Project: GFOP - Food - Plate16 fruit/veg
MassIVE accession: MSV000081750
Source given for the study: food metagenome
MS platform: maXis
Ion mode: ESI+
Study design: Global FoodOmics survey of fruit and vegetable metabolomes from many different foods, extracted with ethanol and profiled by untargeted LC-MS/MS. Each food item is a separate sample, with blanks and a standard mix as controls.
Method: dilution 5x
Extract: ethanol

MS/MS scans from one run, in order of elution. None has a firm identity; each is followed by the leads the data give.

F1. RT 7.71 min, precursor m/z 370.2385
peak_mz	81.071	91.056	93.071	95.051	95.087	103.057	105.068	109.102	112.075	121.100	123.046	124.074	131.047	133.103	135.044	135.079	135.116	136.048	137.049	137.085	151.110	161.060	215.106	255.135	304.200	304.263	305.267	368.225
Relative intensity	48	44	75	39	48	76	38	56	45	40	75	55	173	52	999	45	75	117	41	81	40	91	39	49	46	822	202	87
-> Tentative composition C23H32NO3+. Some main peaks are unassigned, so the spectrum may be mixed.

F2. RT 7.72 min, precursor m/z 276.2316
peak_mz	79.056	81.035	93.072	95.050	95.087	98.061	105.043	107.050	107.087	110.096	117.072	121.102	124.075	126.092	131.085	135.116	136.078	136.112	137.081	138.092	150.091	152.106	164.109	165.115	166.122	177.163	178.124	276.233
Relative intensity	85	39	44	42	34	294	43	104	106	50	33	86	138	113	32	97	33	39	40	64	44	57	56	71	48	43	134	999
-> By mass alone: 136.112 C9H14N+, 131.085 C10H11+, 126.092 C7H12NO+, 110.096 C7H12N+. No confident formula. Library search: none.

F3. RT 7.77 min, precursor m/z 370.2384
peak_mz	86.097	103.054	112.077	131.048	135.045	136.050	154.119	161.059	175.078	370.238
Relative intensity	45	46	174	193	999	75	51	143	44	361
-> Composition C23H32NO3+; not identified further. A better scan would help confirm this. (p = 0.97).
Peak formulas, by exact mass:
  86.097 C5H12N+
  103.054 C8H7+
  131.048 C9H7O+
  135.045 C8H7O2+
  161.059 C10H9O2+
  370.238 C23H32NO3+ (precursor)

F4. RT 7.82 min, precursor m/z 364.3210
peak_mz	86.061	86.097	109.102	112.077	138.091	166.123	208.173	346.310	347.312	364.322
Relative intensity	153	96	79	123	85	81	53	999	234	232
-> A weak lead: FA 18:2;O amide of piperidine, C23H41NO2, [M+H]+. (p = 0.60).
Peak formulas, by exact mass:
  86.061 C4H8NO+
  86.097 C5H12N+
  109.102 C8H13+
  138.091 C8H12NO+
  166.123 C10H16NO+
  346.310 C23H40NO+ (loss of H2O)
  364.322 C23H42NO2+ (precursor)

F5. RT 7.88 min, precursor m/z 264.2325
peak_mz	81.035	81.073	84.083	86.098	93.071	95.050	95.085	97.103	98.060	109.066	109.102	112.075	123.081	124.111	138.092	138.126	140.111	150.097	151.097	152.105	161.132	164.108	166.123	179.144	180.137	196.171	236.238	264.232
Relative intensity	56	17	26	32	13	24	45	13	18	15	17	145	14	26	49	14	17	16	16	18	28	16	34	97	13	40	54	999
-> A weak lead: FA 12:2 amide of piperidine, C17H29NO, [M+H]+. (p = 0.74).
Peak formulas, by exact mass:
  93.071 C7H9+
  95.050 C6H7O+
  95.085 C7H11+
  98.060 C5H8NO+
  112.075 C6H10NO+
  123.081 C8H11O+
  124.111 C8H14N+
  138.092 C8H12NO+
  161.132 C12H17+
  164.108 C10H14NO+
  166.123 C10H16NO+ (loss of C7H14)
  179.144 C12H19O+ (loss of C5H11N)
  236.238 C16H30N+ (loss of CO)
  264.232 C17H30NO+ (precursor)

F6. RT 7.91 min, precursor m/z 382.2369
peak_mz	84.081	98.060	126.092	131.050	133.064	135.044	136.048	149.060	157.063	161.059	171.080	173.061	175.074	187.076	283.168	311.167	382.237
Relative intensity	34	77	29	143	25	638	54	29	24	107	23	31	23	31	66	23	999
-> Tentatively O=C(C=CC=CCCCCCCC=Cc1ccc2c(c1)OCO2)N1CCCC1 or a related isomer (C24H31NO3, [M+H]+). Class: Benzodioxoles. (p = 0.59).
Peak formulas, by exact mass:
  84.081 C5H10N+
  98.060 C5H8NO+
  126.092 C7H12NO+
  131.050 C9H7O+
  135.044 C8H7O2+
  149.060 C9H9O2+
  161.059 C10H9O2+
  187.076 C12H11O2+
  283.168 C19H23O2+ (loss of C5H9NO)
  382.237 C24H32NO3+ (precursor)
Structure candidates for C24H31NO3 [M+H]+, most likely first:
  O=C(C=CC=CCCCCCCC=Cc1ccc2c(c1)OCO2)N1CCCC1 (0.59)
  CC(C)CNC(=O)C=CC=CCCCCC=CC=Cc1ccc2c(c1)OCO2 (in silico) (0.03)
  other (0.38)

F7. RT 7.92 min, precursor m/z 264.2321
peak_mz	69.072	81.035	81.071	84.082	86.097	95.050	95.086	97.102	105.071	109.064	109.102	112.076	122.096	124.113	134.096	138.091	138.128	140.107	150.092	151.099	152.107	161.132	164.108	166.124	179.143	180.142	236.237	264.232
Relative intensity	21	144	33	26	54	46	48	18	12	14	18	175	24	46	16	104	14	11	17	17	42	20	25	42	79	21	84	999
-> Precursor loses CO to 236.237. By mass alone: 161.132 C12H17+, 152.107 C9H14NO+, 150.092 C9H12NO+, 138.128 C9H16N+, 134.096 C9H12N+, 122.096 C8H12N+, 112.076 C6H10NO+, 109.102 C8H13+, 97.102 C7H13+. No confident formula. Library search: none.

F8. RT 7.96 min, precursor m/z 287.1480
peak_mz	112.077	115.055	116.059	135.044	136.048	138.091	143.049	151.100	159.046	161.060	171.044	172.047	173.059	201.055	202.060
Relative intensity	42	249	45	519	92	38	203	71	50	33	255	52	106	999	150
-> Tentative composition C17H20NO3+. What was isolated is the M+1 isotope of that ion. (p = 0.56)

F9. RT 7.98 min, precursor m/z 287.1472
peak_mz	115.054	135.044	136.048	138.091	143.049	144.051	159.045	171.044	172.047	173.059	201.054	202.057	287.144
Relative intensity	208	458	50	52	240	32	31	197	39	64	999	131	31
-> Composition C17H20NO3+; not identified further. What was isolated is the M+1 isotope of that ion. (p = 0.94)

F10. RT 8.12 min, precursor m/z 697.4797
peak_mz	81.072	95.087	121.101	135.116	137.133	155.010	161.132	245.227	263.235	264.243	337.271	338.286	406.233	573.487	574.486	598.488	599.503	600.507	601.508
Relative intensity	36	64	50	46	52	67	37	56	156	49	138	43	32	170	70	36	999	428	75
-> Precursor loses H3PO4 to 599.503. By mass alone: 137.133 C10H17+, 121.101 C9H13+. No confident formula. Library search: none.

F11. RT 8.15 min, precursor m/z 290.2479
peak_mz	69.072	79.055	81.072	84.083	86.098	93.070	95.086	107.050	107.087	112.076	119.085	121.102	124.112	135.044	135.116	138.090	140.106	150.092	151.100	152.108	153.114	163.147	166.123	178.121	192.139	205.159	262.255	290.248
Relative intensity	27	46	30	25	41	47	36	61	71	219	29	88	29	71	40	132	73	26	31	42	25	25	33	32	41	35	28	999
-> Likely the lipid FA 14:3 amide of piperidine (C19H31NO, [M+H]+). (p = 0.74).
Peak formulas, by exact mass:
  79.055 C6H7+
  93.070 C7H9+
  95.086 C7H11+
  107.050 C7H7O+
  112.076 C6H10NO+
  119.085 C9H11+
  121.102 C9H13+
  124.112 C8H14N+
  135.116 C10H15+
  140.106 C8H14NO+
  150.092 C9H12NO+
  151.100 C9H13NO+•
  152.108 C9H14NO+
  163.147 C12H19+
  166.123 C10H16NO+
  192.139 C12H18NO+ (loss of C7H14)
  205.159 C14H21O+ (loss of C5H11N)
  290.248 C19H32NO+ (precursor)

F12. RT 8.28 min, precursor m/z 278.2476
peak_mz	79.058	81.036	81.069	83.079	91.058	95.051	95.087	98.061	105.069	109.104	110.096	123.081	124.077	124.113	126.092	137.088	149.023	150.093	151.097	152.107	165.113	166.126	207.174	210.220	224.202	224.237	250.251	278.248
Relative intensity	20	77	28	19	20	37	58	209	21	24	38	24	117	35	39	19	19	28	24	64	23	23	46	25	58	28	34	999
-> Tentative composition C18H32NO+. The call may need more than this one scan.

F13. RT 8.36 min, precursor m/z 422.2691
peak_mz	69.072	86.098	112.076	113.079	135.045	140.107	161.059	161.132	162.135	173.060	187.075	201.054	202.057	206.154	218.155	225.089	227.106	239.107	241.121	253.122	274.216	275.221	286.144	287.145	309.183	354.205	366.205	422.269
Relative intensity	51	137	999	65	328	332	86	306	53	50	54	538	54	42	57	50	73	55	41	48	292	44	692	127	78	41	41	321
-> Tentative composition C27H36NO3+. (p = 0.59).
Peak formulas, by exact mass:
  112.076 C6H10NO+
  135.045 C8H7O2+
  140.107 C8H14NO+
  161.059 C10H9O2+
  161.132 C12H17+
  173.060 C11H9O2+
  187.075 C12H11O2+
  201.054 C12H9O3+
  206.154 C13H20NO+
  218.155 C14H20NO+
  227.106 C15H15O2+
  239.107 C16H15O2+
  241.121 C16H17O2+
  253.122 C17H17O2+
  274.216 C18H28NO+
  286.144 C17H20NO3+
  354.205 C22H28NO3+ (loss of C5H8)
  366.205 C23H28NO3+ (loss of C4H8)
  422.269 C27H36NO3+ (precursor)

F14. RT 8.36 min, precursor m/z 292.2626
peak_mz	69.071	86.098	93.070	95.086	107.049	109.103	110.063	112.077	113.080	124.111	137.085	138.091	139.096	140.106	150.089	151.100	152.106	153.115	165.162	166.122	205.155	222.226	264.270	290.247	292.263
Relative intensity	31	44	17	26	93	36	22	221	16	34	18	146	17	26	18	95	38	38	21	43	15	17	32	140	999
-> By mass alone: 107.049 C7H7O+, 95.086 C7H11+, 93.070 C7H9+. No confident formula. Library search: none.

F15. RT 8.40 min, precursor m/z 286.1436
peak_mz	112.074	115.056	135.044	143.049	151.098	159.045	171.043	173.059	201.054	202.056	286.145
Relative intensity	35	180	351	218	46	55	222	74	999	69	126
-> Tentative composition C17H20NO3+. The call may need more than this one scan. (p = 0.60).
Peak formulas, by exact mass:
  135.044 C8H7O2+
  143.049 C10H7O+
  173.059 C11H9O2+
  201.054 C12H9O3+ (loss of C5H11N)
  286.145 C17H20NO3+ (precursor)

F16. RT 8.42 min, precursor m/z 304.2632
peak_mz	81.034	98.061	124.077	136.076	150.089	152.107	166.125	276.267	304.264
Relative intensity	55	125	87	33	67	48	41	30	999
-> Tentative composition C20H34NO+. (p = 0.81).
Peak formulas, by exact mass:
  81.034 C5H5O+
  98.061 C5H8NO+
  136.076 C8H10NO+
  152.107 C9H14NO+
  276.267 C19H34N+ (loss of CO)
  304.264 C20H34NO+ (precursor)
Structure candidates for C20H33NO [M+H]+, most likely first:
  C=C1CCCC(C)(C)C1CCC1=CC(=O)N(CC(C)CC)C1 (0.17)
  CC1CCC2C(C)(C)CCCC2(C)C1CCC1=CC(=O)NC1 (in silico) (0.03)
  other (0.80)

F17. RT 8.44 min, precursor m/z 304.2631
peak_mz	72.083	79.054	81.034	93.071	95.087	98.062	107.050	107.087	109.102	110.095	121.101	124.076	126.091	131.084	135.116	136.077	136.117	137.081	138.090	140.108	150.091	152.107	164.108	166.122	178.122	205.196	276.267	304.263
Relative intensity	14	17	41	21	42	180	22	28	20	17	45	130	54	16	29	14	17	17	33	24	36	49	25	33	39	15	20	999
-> Tentative composition C20H34NO+. (p = 0.70).
Peak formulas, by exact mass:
  79.054 C6H7+
  81.034 C5H5O+
  109.102 C8H13+
  121.101 C9H13+
  124.076 C7H10NO+
  126.091 C7H12NO+
  136.077 C8H10NO+
  150.091 C9H12NO+
  152.107 C9H14NO+
  164.108 C10H14NO+
  178.122 C11H16NO+
  276.267 C19H34N+ (loss of CO)
  304.263 C20H34NO+ (precursor)

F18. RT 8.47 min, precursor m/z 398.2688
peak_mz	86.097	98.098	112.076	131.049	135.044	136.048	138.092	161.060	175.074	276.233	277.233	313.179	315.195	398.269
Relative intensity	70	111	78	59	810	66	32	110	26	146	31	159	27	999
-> Tentatively O=C(C=CCCCCCCCCC=Cc1ccc2c(c1)OCO2)N1CCCCC1 or a related isomer (C25H35NO3, [M+H]+). (p = 0.55).
Peak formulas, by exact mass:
  86.097 C5H12N+
  112.076 C6H10NO+
  131.049 C9H7O+
  135.044 C8H7O2+
  161.060 C10H9O2+
  276.233 C18H30NO+
  313.179 C20H25O3+ (loss of C5H11N)
  398.269 C25H36NO3+ (precursor)
Structure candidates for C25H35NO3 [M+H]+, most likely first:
  O=C(C=CCCCCCCCCC=Cc1ccc2c(c1)OCO2)N1CCCCC1 (0.55)
  other (0.45)

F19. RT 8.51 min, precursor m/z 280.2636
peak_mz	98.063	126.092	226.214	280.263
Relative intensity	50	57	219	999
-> Likely formula C18H33NO ([M+H]+, ion C18H34NO+).
